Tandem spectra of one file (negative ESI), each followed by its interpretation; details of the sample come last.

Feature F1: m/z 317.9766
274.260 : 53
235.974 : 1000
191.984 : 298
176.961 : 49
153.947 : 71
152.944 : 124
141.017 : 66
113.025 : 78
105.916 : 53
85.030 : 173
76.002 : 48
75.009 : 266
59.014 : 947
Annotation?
No confident match or formula.

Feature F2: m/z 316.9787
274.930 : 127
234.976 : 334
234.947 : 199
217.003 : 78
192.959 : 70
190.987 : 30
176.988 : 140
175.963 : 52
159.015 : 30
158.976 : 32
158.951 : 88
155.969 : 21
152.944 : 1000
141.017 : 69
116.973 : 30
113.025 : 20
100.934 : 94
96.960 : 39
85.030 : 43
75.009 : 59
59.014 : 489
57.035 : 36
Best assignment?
Reads as inorganic or metal-containing ion.

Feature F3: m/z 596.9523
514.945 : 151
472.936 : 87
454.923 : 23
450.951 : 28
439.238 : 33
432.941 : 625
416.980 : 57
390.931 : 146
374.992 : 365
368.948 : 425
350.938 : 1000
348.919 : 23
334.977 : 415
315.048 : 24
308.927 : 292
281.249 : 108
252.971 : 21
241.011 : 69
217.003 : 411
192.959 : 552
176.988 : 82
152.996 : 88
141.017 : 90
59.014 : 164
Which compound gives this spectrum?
Reads as inorganic or metal-containing ion.
